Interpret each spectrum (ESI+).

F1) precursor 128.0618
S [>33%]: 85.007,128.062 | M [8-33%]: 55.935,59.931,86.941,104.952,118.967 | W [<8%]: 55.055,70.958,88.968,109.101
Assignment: No formula scored well. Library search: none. Elutes at 7.1 min.

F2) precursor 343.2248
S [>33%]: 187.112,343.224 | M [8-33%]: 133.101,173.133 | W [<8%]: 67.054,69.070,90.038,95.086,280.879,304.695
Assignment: Fragments with one fitting formula: 173.133 C13H17+, 133.101 C10H13+, 95.086 C7H11+, 67.054 C5H7+. Tentative formulas, best first: C22H31O3+ 0.35. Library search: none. Elutes at 7.0 min.

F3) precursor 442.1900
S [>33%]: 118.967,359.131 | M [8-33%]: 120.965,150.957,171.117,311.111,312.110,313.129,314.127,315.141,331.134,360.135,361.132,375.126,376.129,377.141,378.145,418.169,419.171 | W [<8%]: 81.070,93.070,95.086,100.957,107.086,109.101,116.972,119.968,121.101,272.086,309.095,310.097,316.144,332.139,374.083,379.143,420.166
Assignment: Fragments with one fitting formula: 171.117 C13H15+, 109.101 C8H13+, 95.086 C7H11+. No formula scored well. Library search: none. Elutes at 7.0 min.

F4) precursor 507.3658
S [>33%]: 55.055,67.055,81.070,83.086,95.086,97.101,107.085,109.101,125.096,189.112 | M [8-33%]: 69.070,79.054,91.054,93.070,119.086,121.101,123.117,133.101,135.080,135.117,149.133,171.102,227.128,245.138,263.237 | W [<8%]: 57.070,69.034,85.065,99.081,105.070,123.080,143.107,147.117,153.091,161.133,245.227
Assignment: Best ion formula, uncertain: C30H51O6+. Elutes at 7.0 min.
Assigned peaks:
55.055 C4H7+
57.070 C4H9+
67.055 C5H7+
69.070 C5H9+
79.054 C6H7+
81.070 C6H9+
83.086 C6H11+
91.054 C7H7+
93.070 C7H9+
95.086 C7H11+
97.101 C7H13+
105.070 C8H9+
107.085 C8H11+
109.101 C8H13+
119.086 C9H11+
121.101 C9H13+
123.080 C8H11O+
123.117 C9H15+
125.096 C8H13O+
133.101 C10H13+
135.080 C9H11O+
135.117 C10H15+
149.133 C11H17+
153.091 C9H13O2+
171.102 C9H15O3+
189.112 C9H17O4+
227.128 C12H19O4+
245.138 C12H21O5+
263.237 C18H31O+

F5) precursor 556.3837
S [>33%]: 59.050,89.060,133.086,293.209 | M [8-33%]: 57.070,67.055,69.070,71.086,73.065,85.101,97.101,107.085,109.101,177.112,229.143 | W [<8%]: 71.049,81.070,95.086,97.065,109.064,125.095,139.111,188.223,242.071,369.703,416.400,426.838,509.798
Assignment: Best ion formula, uncertain: C30H54NO8+. A better scan would help confirm this. (p = 0.72). Elutes at 7.1 min.
Assigned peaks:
57.070 C4H9+
59.050 C3H7O+
67.055 C5H7+
69.070 C5H9+
71.049 C4H7O+
71.086 C5H11+
73.065 C4H9O+
81.070 C6H9+
85.101 C6H13+
95.086 C7H11+
97.065 C6H9O+
97.101 C7H13+
107.085 C8H11+
109.064 C7H9O+
109.101 C8H13+
125.095 C8H13O+
139.111 C9H15O+
229.143 C12H21O4+

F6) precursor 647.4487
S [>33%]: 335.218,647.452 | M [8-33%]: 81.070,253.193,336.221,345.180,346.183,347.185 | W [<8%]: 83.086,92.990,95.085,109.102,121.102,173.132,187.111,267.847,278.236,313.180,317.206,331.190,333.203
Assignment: Fragments with one fitting formula: 109.102 C8H13+, 95.085 C7H11+, 83.086 C6H11+, 81.070 C6H9+. No formula scored well. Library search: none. Elutes at 7.0 min.

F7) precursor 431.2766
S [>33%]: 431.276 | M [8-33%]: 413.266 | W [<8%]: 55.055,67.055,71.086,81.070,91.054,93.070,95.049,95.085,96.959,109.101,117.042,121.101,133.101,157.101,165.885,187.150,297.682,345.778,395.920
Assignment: Best ion formula, uncertain: C24H40NaO5+. (p = 0.65). Elutes at 7.0 min.
Assigned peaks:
55.055 C4H7+
67.055 C5H7+
71.086 C5H11+
81.070 C6H9+
91.054 C7H7+
93.070 C7H9+
95.049 C6H7O+
95.085 C7H11+
109.101 C8H13+
121.101 C9H13+
133.101 C10H13+
157.101 C12H13+
413.266 C24H38NaO4+ loss of H2O
431.276 precursor

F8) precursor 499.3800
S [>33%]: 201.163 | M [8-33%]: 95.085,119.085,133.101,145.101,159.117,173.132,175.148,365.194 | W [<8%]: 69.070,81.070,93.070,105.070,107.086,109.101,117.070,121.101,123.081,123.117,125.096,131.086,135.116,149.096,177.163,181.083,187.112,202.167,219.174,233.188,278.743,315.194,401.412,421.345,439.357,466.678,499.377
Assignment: Fragments with one fitting formula: 173.132 C13H17+, 159.117 C12H15+, 145.101 C11H13+, 135.116 C10H15+, 133.101 C10H13+, 123.117 C9H15+, 121.101 C9H13+, 119.085 C9H11+, 109.101 C8H13+, 105.070 C8H9+, 95.085 C7H11+, 93.070 C7H9+, 81.070 C6H9+. Tentative formulas, best first: C29H55O4S+ 0.35. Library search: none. Elutes at 7.0 min.

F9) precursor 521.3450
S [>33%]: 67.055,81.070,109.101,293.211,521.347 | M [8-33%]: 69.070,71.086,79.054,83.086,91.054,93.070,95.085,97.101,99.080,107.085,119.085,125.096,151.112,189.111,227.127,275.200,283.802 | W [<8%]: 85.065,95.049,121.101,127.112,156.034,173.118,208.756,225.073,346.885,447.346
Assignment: Fragments with one fitting formula: 151.112 C10H15O+, 127.112 C8H15O+, 125.096 C8H13O+, 121.101 C9H13+, 119.085 C9H11+, 109.101 C8H13+, 107.085 C8H11+, 99.080 C6H11O+, 97.101 C7H13+, 95.085 C7H11+, 95.049 C6H7O+, 93.070 C7H9+, 91.054 C7H7+, 85.065 C5H9O+, 83.086 C6H11+, 81.070 C6H9+, 79.054 C6H7+, 71.086 C5H11+, 69.070 C5H9+, 67.055 C5H7+. Tentative formulas, best first: C30H49O7+ 0.40. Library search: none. Elutes at 7.1 min.

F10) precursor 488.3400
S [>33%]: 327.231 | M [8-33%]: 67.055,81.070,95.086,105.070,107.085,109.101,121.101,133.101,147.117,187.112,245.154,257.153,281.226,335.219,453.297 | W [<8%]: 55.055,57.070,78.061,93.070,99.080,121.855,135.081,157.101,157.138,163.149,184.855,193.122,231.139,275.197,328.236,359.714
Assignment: Fragments with one fitting formula: 157.101 C12H13+, 147.117 C11H15+, 135.081 C9H11O+, 133.101 C10H13+, 121.101 C9H13+, 109.101 C8H13+, 107.085 C8H11+, 105.070 C8H9+, 99.080 C6H11O+, 95.086 C7H11+, 93.070 C7H9+, 81.070 C6H9+, 67.055 C5H7+. No formula scored well. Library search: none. Elutes at 7.1 min.

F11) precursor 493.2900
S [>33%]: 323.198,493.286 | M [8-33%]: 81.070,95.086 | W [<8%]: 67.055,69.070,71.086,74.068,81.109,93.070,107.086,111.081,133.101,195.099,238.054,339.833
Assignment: Fragments with one fitting formula: 133.101 C10H13+, 111.081 C7H11O+, 107.086 C8H11+, 95.086 C7H11+, 81.070 C6H9+, 71.086 C5H11+, 69.070 C5H9+, 67.055 C5H7+. No formula scored well. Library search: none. Elutes at 7.1 min.

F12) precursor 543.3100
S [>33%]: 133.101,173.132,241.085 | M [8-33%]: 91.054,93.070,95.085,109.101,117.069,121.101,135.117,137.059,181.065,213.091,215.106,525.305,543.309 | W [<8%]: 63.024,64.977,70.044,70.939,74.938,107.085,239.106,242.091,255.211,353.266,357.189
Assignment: Fragments with one fitting formula: 173.132 C13H17+, 135.117 C10H15+, 133.101 C10H13+, 121.101 C9H13+, 117.069 C9H9+, 109.101 C8H13+, 107.085 C8H11+, 95.085 C7H11+, 93.070 C7H9+, 91.054 C7H7+. Possible markers: 91.054 (benzyl or tropylium). Tentative formulas, best first: C30H48NaO5S+ 0.11. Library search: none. Elutes at 7.0 min.

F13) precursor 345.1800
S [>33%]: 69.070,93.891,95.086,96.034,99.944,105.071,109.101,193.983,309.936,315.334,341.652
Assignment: Best ion formula, uncertain: C19H25N2O4+. Elutes at 7.0 min.

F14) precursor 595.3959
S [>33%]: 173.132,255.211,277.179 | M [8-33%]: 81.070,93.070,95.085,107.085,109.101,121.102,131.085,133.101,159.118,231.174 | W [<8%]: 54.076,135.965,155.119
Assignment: Fragments with one fitting formula: 173.132 C13H17+, 133.101 C10H13+, 131.085 C10H11+, 121.102 C9H13+, 109.101 C8H13+, 107.085 C8H11+, 95.085 C7H11+, 93.070 C7H9+, 81.070 C6H9+. Tentative formulas, best first: C35H56NaO6+ 0.19; C37H55O6+ 0.10. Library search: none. Elutes at 7.1 min.

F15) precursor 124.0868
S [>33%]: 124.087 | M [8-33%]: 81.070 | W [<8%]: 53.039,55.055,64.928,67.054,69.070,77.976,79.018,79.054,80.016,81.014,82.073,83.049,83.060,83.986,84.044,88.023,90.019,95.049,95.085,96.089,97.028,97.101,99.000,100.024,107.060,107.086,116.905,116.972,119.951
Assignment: C6H10N3+; most likely C6H9N3 as [M+H]+. No structure assigned. Elutes at 7.1 min.

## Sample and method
Acquired on: Q Exactive
Preparation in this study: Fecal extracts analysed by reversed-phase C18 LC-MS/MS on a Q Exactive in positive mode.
Run type: medium control
Project: ONR Primary - Rat - fecal
MassIVE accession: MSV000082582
